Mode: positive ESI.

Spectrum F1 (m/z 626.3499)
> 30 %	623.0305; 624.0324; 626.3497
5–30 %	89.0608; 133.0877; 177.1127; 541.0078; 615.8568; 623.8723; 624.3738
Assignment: Best ion formula, uncertain: C30H53NNaO11+. This ion alone may not settle the call. Some main peaks are unassigned, so the spectrum may be mixed. tR 3.6 min.

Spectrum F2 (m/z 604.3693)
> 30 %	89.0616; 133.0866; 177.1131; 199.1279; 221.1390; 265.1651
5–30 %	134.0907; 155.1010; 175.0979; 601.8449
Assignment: Best ion formula, uncertain: C30H54NO11+. This scan alone may not settle the call. tR 3.6 min.

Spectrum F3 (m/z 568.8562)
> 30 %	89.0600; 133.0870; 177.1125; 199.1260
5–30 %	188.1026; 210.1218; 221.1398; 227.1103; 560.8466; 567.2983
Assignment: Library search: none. Formula: undetermined. Fragments with one fitting formula: 89.0600 C4H9O2+. Often a marker: 89.0600 (polyethylene glycol unit); isomers are possible. tR 3.5 min.

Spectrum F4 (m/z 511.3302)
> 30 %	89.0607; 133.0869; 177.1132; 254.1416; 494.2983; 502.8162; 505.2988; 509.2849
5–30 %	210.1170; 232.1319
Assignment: Best ion formula, uncertain: C28H47O8+. This scan alone may not settle the call. tR 3.4 min.

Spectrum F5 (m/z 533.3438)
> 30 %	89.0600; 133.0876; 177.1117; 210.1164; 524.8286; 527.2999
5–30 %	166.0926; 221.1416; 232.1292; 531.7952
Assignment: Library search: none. Formula: undetermined. Fragments with one fitting formula: 89.0600 C4H9O2+. Often a marker: 89.0600 (polyethylene glycol unit); isomers are possible. tR 3.5 min.

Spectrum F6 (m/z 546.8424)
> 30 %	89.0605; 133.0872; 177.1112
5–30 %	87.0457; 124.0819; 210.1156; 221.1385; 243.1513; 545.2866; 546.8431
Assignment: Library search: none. Formula: undetermined. Fragments with one fitting formula: 89.0605 C4H9O2+. Often a marker: 89.0605 (polyethylene glycol unit); isomers are possible. tR 3.5 min.

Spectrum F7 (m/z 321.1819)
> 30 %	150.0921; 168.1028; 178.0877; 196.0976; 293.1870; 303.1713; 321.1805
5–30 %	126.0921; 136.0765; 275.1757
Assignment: Likely formula C17H24N2O4 ([M+H]+, ion C17H25N2O4+). This scan alone may not settle the call. Estimated probability 0.81. tR 3.5 min.
Fragment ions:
- 321.1805: precursor
- 303.1713: C17H23N2O3+
- 293.1870: C16H25N2O3+
- 275.1757: C16H23N2O2+
- 196.0976: C10H14NO3+
- 150.0921: C9H12NO+
- 126.0921: C7H12NO+

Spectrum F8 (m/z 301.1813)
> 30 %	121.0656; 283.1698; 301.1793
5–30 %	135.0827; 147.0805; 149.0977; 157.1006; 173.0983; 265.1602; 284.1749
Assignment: Composition C19H25O3+; not identified further. This scan alone may not settle the call. tR 3.7 min.

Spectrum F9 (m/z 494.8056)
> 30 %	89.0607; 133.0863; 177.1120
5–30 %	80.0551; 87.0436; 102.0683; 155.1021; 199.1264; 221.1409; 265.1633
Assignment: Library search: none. Formula: undetermined. Fragments with one fitting formula: 133.0863 C6H13O3+, 87.0436 C4H7O2+. Often a marker: 133.0863 (polyethylene glycol unit); isomers are possible. tR 3.4 min.

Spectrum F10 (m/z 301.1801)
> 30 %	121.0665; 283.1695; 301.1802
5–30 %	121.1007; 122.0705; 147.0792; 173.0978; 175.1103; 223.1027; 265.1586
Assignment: Composition C19H25O3+; not identified further. Some main peaks are unassigned, so the spectrum may be mixed. tR 3.6 min.

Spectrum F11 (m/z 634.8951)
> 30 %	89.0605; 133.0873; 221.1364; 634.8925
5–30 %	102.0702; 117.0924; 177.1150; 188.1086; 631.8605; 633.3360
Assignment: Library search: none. Formula: undetermined. Fragments with one fitting formula: 89.0605 C4H9O2+. Often a marker: 89.0605 (polyethylene glycol unit); isomers are possible. tR 3.6 min.

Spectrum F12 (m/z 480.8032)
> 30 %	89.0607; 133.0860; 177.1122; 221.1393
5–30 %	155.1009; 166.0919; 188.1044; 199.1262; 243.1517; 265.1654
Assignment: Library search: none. Formula: undetermined. Fragments with one fitting formula: 133.0860 C6H13O3+. Often a marker: 133.0860 (polyethylene glycol unit); isomers are possible. tR 3.4 min.

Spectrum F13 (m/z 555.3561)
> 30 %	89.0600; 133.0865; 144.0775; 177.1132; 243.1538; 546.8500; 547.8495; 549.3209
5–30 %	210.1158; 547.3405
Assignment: Best ion formula, uncertain: C30H51O9+. This scan alone may not settle the call. tR 3.5 min.

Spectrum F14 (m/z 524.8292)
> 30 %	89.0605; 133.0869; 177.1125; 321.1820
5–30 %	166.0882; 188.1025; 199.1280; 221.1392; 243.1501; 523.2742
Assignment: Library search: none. Formula: undetermined. Fragments with one fitting formula: 89.0605 C4H9O2+. Often a marker: 89.0605 (polyethylene glycol unit); isomers are possible. tR 3.5 min.

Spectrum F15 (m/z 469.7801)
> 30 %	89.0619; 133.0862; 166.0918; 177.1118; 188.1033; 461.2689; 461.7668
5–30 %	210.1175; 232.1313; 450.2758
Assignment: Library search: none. Formula: undetermined. Fragments with one fitting formula: 133.0862 C6H13O3+. Often a marker: 133.0862 (polyethylene glycol unit); isomers are possible. tR 3.4 min.

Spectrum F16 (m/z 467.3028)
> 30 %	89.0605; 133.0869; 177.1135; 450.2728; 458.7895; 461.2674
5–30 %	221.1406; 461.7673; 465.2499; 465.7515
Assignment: Best ion formula, uncertain: C26H43O7+. This scan alone may not settle the call. tR 3.3 min.

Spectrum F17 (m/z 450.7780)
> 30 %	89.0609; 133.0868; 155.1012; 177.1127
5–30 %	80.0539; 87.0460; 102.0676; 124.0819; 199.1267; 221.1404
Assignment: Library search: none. Formula: undetermined. tR 3.3 min.

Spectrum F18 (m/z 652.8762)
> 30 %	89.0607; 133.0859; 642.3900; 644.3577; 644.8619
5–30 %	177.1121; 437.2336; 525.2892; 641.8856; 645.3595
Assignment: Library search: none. Formula: undetermined. Fragments with one fitting formula: 133.0859 C6H13O3+. Often a marker: 133.0859 (polyethylene glycol unit); isomers are possible. tR 3.4 min.

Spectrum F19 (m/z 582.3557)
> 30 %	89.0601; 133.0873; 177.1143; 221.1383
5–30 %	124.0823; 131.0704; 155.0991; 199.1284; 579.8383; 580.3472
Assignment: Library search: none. Formula: undetermined. Fragments with one fitting formula: 131.0704 C6H11O3+, 89.0601 C4H9O2+. Often a marker: 89.0601 (polyethylene glycol unit); isomers are possible. tR 3.6 min.

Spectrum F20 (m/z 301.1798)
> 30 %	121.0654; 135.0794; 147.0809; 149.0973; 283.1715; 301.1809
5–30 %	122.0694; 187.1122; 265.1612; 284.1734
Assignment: Likely formula C19H24O3 ([M+H]+, ion C19H25O3+). Likely class: Steroids and steroid derivatives. Estimated probability 0.95. tR 3.6 min.
Fragment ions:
- 301.1809: precursor
- 187.1122: C13H15O+
- 147.0809: C10H11O+
- 135.0794: C9H11O+
- 121.0654: C8H9O+
Structure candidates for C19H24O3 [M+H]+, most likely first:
- CC12C=CC(=O)C=C1CCC1C2C(O)CC2(C)C(=O)CCC12: 0.14
- CC12C=CC(=O)CC1=CC(O)C1C2CCC2(C)C(=O)CCC12: 0.04
- CC12C=CC(=O)C=C1CCC1C2CC(O)C2(C)C(=O)CCC12: 0.03
- 14-Hydroxyandrosta-1,4-diene-3,17-dione, CC12C=CC(=O)C=C1CCC1C2CCC2(C)C(=O)CCC12O: 0.03
- other: 0.76

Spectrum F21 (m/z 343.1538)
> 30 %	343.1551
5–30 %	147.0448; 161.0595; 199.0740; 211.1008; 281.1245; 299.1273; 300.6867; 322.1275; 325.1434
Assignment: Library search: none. Formula: undetermined. Losses from the precursor: H2O to 325.1434. tR 3.8 min.

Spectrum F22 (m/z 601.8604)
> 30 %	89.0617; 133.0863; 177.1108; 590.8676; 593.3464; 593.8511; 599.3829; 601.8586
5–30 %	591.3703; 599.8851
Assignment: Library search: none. Formula: undetermined. Fragments with one fitting formula: 133.0863 C6H13O3+. Often a marker: 133.0863 (polyethylene glycol unit); isomers are possible. tR 3.6 min.

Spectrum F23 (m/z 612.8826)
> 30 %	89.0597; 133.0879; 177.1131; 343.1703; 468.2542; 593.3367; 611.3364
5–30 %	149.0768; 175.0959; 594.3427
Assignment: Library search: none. Formula: undetermined. Fragments with one fitting formula: 89.0597 C4H9O2+. Often a marker: 89.0597 (polyethylene glycol unit); isomers are possible. tR 3.6 min.

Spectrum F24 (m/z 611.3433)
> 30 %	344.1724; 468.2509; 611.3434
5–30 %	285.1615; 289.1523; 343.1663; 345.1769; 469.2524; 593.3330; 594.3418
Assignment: Likely formula C33H46N4O7 ([M+H]+, ion C33H47N4O7+). Likely class: Tetrapyrroles and derivatives. This scan alone may not settle the call. Estimated probability 0.90. tR 3.6 min.
Fragment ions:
- 611.3434: precursor
- 594.3418: C33H46N4O6+•
- 593.3330: C33H45N4O6+
- 344.1724: C19H24N2O4+•
- 289.1523: C16H21N2O3+
- 285.1615: C22H21+

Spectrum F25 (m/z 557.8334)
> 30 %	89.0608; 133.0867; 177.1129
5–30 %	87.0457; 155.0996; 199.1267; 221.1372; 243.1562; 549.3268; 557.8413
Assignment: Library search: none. Formula: undetermined. Fragments with one fitting formula: 133.0867 C6H13O3+. Often a marker: 133.0867 (polyethylene glycol unit); isomers are possible. tR 3.5 min.

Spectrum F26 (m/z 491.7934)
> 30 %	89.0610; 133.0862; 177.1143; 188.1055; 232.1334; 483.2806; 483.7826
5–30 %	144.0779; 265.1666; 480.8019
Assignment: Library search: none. Formula: undetermined. Fragments with one fitting formula: 133.0862 C6H13O3+. Often a marker: 133.0862 (polyethylene glycol unit); isomers are possible. tR 3.4 min.

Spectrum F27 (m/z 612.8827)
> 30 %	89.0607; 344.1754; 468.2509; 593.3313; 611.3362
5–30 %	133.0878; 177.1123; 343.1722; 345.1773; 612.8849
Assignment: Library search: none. Formula: undetermined. tR 3.6 min.

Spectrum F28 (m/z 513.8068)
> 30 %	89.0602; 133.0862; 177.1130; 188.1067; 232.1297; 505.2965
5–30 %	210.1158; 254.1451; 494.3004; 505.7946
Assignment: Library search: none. Formula: undetermined. Fragments with one fitting formula: 133.0862 C6H13O3+, 89.0602 C4H9O2+. Often a marker: 133.0862 (polyethylene glycol unit), 89.0602 (polyethylene glycol unit); isomers are possible. tR 3.4 min.

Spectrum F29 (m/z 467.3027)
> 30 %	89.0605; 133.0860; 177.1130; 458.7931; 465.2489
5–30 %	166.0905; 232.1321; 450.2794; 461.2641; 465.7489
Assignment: Best ion formula, uncertain: C26H43O7+. This scan alone may not settle the call. tR 3.4 min.

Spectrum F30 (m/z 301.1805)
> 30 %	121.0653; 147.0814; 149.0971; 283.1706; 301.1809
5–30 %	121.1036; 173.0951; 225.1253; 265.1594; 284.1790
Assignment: Composition C19H25O3+; not identified further. This scan alone may not settle the call. tR 3.6 min.

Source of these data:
Sample origin: Homo sapiens
Acquired on: maXis
Study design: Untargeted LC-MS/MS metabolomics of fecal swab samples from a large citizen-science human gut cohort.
Clinical group: unhealthy (not otherwise specified)
Extract: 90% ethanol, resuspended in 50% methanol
Material: feces
Dataset: AmericanGut3K dataset
Tags: Fecal
Accession: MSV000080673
